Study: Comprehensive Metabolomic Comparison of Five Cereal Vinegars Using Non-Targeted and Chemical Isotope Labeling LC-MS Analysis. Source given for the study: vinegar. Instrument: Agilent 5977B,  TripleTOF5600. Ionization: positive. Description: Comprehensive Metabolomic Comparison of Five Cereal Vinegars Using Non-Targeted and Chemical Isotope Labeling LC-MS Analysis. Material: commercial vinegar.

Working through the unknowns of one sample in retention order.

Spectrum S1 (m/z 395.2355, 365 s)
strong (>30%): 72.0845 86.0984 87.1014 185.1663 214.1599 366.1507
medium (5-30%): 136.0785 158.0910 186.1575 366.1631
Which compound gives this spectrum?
The ion is C20H32N3O5+. The selected precursor is its M+1 isotope peak.

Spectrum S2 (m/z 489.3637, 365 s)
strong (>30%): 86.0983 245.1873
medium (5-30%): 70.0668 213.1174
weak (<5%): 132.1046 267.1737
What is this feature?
Best ion formula, uncertain: C24H49N4O6+. This ion alone may not settle the call. (p = 0.66).
Fragment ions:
  m/z 245.1873 C12H25N2O3+

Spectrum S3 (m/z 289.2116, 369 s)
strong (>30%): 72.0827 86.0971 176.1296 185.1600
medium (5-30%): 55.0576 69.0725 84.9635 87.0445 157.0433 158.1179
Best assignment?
Likely formula C14H28N2O4 ([M+H]+, ion C14H29N2O4+). This scan alone may not settle the call. (p = 0.74).
Fragment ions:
  m/z 176.1296 C8H18NO3+ loss of C6H11NO
  m/z 158.1179 C8H16NO2+ loss of C6H13NO2
  m/z 87.0445 C4H7O2+
  m/z 86.0971 C5H12N+

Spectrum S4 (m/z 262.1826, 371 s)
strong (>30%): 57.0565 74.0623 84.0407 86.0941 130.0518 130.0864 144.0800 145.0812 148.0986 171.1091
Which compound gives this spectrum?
Best ion formula, uncertain: C12H25N2O4+. The selected precursor is its M+1 isotope peak.

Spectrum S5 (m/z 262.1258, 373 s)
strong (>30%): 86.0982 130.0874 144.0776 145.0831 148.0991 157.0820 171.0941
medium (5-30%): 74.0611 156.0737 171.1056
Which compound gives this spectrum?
The ion is C14H17N2O3+. The selected precursor is its M+1 isotope peak.

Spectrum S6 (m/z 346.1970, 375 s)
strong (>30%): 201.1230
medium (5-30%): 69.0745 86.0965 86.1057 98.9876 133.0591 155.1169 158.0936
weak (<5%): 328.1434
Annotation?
Likely formula C15H27N3O6 ([M+H]+, ion C15H28N3O6+). (p = 0.81).
Fragment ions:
  m/z 201.1230 C9H17N2O3+ loss of C6H11NO3
  m/z 158.0936 C6H12N3O2+ loss of C9H16O4
  m/z 86.0965 C5H12N+
Possible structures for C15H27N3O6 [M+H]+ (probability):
  Leu-Asp-Val, CC(C)CC(N)C(=O)NC(CC(=O)O)C(=O)NC(C(=O)O)C(C)C, p=30%
  Asp-Ile-Val, CCC(C)C(NC(=O)C(N)CC(=O)O)C(=O)NC(C(=O)O)C(C)C, p=10%
  Asp-Leu-Val, CC(C)CC(NC(=O)C(N)CC(=O)O)C(=O)NC(C(=O)O)C(C)C, p=8%
  Ile-Asp-Val, CCC(C)C(N)C(=O)NC(CC(=O)O)C(=O)NC(C(=O)O)C(C)C, p=7%
  other, p=45%

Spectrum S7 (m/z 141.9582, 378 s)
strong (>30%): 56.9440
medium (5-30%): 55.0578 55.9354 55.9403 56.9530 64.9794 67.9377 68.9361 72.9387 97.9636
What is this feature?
Likely inorganic or metal-containing ion. This scan alone may not settle the call. (p = 0.78)

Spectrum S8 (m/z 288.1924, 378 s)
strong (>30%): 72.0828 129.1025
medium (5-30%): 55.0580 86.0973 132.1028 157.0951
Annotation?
Best ion formula, uncertain: C13H26N3O4+. This spectrum alone may not be enough to confirm it. Much of the strong signal is not assigned to this ion.
